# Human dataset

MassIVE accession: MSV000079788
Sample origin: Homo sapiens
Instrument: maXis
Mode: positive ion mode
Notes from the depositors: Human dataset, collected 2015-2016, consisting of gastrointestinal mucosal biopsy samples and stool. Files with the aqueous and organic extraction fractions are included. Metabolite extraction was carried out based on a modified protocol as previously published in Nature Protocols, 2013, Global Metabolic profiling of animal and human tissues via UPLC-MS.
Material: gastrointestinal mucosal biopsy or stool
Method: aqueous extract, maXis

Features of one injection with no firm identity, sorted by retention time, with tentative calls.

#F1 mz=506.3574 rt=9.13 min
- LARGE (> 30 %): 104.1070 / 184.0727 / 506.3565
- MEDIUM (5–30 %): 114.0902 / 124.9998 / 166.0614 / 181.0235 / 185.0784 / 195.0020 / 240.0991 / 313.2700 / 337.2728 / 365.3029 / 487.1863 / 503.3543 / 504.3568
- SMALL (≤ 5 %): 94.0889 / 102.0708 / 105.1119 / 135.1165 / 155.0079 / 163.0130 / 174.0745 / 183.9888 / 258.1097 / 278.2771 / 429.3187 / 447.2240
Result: Tentatively the lipid LPC O-18:2 (C26H52NO6P, [M+H]+).
Peak formulas, by exact mass: 506.3565 C26H53NO6P+ precursor; 365.3029 C23H41O3+; 337.2728 C21H37O3+; 313.2700 C19H37O3+; 184.0727 C5H15NO4P+; 166.0614 C5H13NO3P+; 124.9998 C2H6O4P+; 114.0902 C6H12NO+; 104.1070 C5H14NO+

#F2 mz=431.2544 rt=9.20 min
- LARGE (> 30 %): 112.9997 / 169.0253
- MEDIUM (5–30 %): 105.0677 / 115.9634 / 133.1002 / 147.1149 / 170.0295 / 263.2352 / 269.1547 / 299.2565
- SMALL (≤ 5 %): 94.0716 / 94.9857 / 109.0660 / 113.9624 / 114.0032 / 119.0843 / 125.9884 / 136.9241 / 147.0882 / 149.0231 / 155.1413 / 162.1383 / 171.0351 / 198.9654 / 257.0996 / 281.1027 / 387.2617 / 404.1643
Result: Tentative composition C22H40O6P+. Another ion of the same compound would help confirm this.
Peak formulas, by exact mass: 299.2565 C18H35O3+; 263.2352 C18H31O+; 169.0253 C4H10O5P+; 149.0231 C8H5O3+; 133.1002 C10H13+; 112.9997 CH6O4P+

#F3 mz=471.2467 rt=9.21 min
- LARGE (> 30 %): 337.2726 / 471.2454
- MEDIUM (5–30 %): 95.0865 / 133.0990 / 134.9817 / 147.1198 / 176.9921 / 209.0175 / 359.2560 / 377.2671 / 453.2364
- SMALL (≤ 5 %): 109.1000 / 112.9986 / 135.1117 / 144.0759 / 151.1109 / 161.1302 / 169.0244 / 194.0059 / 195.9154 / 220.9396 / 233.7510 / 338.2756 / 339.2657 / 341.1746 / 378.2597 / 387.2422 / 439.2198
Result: C22H41NaO7P+; most likely C22H41O7P as [M+Na]+. No structure assigned. Another ion of the same compound would help confirm this.
Peak formulas, by exact mass: 471.2454 C22H41NaO7P+ precursor; 453.2364 C22H39NaO6P+; 439.2198 C21H37NaO6P+; 377.2671 C21H38NaO4+; 359.2560 C21H36NaO3+; 209.0175 C4H11NaO6P+; 176.9921 C3H7NaO5P+; 151.1109 C10H15O+; 134.9817 CH5NaO4P+; 109.1000 C8H13+; 95.0865 C7H11+

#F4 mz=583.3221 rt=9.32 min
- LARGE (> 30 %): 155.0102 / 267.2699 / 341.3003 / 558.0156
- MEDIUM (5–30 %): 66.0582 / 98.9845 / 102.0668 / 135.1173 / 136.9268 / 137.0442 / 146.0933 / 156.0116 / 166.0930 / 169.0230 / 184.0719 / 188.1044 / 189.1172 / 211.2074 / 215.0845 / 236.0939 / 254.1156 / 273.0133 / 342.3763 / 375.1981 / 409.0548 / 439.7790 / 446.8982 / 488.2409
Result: Tentative composition C27H52O11P+. A better scan would help confirm this.

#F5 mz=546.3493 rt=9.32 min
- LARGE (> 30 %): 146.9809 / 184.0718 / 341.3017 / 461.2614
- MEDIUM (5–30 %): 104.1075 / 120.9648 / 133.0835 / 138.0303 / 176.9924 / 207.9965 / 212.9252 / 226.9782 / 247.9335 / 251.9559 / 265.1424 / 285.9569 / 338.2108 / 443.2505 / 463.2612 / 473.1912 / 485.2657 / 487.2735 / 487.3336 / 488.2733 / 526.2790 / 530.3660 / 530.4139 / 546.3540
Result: Tentative composition C26H54NNaO7P+. Class: Glycerophospholipids.
Peak formulas, by exact mass: 546.3540 C26H54NNaO7P+ precursor; 488.2733 C22H44NNaO7P+; 461.2614 C21H43NaO7P+; 443.2505 C21H41NaO6P+; 341.3017 C21H41O3+; 338.2108 C15H33NO5P+; 207.9965 C3H8NNaO6P+; 176.9924 C3H7NaO5P+; 146.9809 C2H5NaO4P+; 104.1075 C5H14NO+

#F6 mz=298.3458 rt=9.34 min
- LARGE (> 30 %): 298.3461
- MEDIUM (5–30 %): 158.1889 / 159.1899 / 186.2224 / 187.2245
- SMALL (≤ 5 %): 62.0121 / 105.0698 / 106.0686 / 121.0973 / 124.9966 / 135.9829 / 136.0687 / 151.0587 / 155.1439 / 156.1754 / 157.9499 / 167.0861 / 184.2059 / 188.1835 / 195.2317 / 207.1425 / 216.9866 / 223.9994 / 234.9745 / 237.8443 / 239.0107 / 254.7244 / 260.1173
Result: The ion is C20H44N+.

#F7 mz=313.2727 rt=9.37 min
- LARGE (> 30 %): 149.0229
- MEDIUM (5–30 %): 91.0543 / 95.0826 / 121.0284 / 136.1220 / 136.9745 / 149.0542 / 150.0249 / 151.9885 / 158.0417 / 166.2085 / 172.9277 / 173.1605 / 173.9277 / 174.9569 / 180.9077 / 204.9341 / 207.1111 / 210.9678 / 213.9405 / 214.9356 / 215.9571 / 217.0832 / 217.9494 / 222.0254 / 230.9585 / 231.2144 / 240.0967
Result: Tentative composition C19H37O3+.

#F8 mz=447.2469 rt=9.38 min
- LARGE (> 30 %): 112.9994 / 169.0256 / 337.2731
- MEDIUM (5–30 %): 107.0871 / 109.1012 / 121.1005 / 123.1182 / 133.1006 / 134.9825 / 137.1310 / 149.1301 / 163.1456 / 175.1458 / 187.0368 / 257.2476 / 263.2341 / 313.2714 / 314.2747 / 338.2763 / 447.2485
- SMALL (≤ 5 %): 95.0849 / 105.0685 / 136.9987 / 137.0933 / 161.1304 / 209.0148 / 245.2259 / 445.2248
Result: Tentatively CCCCCCCCCCCCCCCC(=O)OCC(O)COP(=O)(O)OC or a related isomer (C20H41O7P, [M+Na]+).
Ranked candidates for C20H41O7P [M+Na]+: CCCCCCCCCCCCCCCC(=O)OCC(O)COP(=O)(O)OC: 55%; not listed: 45%
Peak formulas, by exact mass: 447.2485 C20H41NaO7P+ precursor; 313.2714 C19H37O3+; 257.2476 C16H33O2+; 137.1310 C10H17+; 133.1006 C10H13+; 121.1005 C9H13+; 109.1012 C8H13+; 105.0685 C8H9+; 95.0849 C7H11+

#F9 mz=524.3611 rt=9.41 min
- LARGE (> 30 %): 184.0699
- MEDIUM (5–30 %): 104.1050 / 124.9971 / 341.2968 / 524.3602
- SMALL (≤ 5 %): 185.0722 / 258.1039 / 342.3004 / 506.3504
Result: Tentative composition C26H53NO7P+. The selected precursor is its M+2 isotope peak.

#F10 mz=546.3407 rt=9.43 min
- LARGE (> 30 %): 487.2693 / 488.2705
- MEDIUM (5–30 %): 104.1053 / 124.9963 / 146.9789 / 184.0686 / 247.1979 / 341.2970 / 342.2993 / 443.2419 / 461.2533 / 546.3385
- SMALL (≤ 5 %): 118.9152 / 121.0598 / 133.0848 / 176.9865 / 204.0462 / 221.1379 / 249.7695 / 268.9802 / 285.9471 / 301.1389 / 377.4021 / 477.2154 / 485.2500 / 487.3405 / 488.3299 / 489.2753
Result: Losses from the precursor: C3H9N to 487.2693. Low-mass fragments fit 104.1053 C5H14NO+. Commonly read as 104.1053 (choline), though other structures fit.

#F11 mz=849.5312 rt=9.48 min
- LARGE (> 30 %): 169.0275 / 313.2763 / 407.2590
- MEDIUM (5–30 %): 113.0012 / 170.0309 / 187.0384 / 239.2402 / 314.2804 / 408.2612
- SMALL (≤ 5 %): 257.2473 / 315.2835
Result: Tentative composition C40H83O14P2+. Another ion of the same compound would help confirm this.

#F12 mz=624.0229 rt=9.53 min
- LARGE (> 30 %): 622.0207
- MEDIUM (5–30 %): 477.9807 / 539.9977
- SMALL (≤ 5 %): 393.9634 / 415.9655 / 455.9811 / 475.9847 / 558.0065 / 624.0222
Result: Likely inorganic or metal-containing ion. A better scan would help confirm this.

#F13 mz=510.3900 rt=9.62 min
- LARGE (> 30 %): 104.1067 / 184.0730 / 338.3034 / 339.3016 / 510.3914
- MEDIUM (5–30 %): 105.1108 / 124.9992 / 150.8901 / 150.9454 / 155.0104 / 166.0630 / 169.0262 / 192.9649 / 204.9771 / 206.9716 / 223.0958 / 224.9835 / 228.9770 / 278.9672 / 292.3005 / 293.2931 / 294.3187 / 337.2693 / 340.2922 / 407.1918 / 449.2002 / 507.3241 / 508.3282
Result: C26H57NO6P+; most likely C26H56NO6P as [M+H]+. No structure assigned.

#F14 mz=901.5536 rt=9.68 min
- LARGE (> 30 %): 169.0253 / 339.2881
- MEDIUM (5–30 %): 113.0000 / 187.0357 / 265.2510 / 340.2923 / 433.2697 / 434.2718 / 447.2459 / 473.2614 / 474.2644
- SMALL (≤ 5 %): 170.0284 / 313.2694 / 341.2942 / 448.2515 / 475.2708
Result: Tentatively the lipid LPA 19:1 (C22H43O7P, [2M+H]+). Another ion of the same compound would help confirm this.
Peak formulas, by exact mass: 339.2881 C21H39O3+; 265.2510 C18H33O+; 187.0357 C4H12O6P+; 169.0253 C4H10O5P+; 113.0000 CH6O4P+

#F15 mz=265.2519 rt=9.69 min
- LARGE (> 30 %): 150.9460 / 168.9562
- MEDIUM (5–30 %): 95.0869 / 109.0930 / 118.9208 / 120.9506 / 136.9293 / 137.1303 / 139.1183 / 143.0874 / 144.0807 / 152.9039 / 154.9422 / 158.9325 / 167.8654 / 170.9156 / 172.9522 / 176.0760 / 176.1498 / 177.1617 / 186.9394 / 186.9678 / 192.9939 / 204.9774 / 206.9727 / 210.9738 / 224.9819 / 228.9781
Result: The ion is C18H33O+. A better scan would help confirm this. Much of the strong signal is not assigned to this ion.
